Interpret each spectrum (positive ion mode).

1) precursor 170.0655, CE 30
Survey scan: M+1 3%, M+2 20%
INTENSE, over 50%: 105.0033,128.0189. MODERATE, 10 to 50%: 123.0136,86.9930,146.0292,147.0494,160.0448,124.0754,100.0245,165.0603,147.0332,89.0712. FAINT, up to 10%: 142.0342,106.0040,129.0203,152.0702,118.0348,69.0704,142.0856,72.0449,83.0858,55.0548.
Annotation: Likely magnesium adduct ion: MgC6H12NO3+. (p = 0.86). RT 65 s.

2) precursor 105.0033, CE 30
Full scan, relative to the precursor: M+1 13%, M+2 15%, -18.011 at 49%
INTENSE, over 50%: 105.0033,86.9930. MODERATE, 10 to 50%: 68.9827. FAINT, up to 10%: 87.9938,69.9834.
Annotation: Precursor loses H2O to 86.9930, 2 H2O to 68.9827. RT 66 s.

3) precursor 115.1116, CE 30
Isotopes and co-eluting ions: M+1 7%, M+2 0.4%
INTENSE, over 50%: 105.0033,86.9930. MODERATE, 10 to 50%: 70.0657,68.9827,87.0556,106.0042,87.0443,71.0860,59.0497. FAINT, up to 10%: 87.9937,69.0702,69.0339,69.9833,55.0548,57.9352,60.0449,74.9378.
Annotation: Precursor loses C4H8 to 59.0497. Fragments with one fitting formula: 71.0860 C5H11+, 70.0657 C4H8N+, 69.0702 C5H9+, 59.0497 C3H7O+. RT 64 s.

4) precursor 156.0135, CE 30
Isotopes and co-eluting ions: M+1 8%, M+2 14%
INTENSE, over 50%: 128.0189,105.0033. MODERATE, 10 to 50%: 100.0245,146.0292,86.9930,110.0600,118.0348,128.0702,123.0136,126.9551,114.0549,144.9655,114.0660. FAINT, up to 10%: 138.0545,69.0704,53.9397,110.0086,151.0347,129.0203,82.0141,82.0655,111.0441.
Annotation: Likely magnesium adduct ion: MgC4H6NO4+. (p = 0.80). RT 65 s.

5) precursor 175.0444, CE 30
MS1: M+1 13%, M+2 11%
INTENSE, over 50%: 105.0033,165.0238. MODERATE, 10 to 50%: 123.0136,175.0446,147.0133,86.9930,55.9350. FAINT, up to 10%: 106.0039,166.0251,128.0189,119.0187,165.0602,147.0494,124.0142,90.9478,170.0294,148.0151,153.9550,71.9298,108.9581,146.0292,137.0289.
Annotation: Likely magnesium adduct ion: MgC5H11O5+. (p = 0.83). RT 66 s.

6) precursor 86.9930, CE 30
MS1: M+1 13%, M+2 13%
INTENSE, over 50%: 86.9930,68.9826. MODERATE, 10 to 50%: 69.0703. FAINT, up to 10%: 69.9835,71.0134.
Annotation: Precursor loses H2O to 68.9826. RT 66 s.

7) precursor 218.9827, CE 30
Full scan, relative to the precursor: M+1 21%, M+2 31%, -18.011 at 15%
INTENSE, over 50%: 218.9828 [C7H4N2NaO3S+ (precursor)]. MODERATE, 10 to 50%: 190.9880 [C6H4N2NaO2S+]. FAINT, up to 10%: 200.9721,191.9890,201.9733,182.9616,203.1419,162.9931 [C5H4N2NaOS+],172.9774,205.1580,135.9448,201.0964.
Annotation: Tentative composition C7H4N2NaO3S+. This spectrum alone may not be enough to confirm it. (p = 0.69). RT 64 s.

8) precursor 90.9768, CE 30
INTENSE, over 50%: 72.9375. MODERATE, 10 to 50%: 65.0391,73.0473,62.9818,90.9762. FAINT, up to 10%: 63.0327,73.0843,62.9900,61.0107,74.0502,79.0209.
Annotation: Reads as siloxane background ion. This scan alone may not settle the call. (p = 0.93) The spectrum may be mixed. RT 67 s.

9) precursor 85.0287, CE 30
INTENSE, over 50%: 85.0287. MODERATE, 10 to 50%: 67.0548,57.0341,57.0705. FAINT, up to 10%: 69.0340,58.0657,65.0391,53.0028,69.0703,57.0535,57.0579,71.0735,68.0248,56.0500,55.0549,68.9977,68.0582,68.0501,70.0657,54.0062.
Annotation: Precursor loses CO to 57.0341. Fragments with one fitting formula: 69.0340 C4H5O+. The spectrum may be mixed. RT 65 s.

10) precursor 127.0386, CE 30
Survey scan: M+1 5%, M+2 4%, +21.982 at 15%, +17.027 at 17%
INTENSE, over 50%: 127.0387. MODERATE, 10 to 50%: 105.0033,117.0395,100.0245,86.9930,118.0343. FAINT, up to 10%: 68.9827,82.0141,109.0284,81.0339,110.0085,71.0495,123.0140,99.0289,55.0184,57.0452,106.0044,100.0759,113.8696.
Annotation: Tentative composition C6H7O3+. RT 64 s.

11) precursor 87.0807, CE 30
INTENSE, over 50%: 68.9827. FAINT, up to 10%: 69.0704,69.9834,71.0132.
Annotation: C5H11O+; most likely C5H10O as [M+H]+. No structure assigned. The spectrum may be mixed. RT 65 s.

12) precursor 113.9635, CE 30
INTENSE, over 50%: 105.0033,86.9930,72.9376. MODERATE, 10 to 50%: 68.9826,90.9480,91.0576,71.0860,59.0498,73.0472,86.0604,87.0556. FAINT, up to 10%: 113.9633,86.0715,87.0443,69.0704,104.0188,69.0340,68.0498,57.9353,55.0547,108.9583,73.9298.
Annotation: Likely iron adduct ion: FeC2H4NO+. This scan alone may not settle the call. (p = 0.95) The spectrum may be mixed. RT 64 s.

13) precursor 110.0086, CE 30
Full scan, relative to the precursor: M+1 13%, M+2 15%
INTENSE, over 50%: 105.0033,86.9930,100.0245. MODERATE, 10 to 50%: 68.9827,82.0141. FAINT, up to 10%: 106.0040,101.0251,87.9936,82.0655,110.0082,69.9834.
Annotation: Likely magnesium adduct ion: MgC3H4NO2+. (p = 0.96). RT 66 s.

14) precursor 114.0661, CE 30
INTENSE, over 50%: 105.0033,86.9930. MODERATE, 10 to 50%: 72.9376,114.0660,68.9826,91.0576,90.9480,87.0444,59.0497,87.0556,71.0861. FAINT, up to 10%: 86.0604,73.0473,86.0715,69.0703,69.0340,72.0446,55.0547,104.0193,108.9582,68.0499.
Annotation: Tentative composition C4H8N3O+. This spectrum alone may not be enough to confirm it. Much of the strong signal is not assigned to this ion. The spectrum may be mixed. RT 64 s.

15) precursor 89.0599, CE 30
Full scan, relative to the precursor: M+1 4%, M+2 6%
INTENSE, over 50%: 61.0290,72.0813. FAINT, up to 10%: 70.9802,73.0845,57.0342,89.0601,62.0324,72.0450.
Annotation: Precursor loses C2H4 to 61.0290. RT 66 s.

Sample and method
Species: Homo sapiens
Strain: RKO
Time: 72 h pyruvate deprivation
Material: colorectal cancer cells
Method: positive mode, HSS T3 reversed phase
Treatment: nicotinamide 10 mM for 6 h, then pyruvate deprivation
Sample metadata: sample source: cell
Study: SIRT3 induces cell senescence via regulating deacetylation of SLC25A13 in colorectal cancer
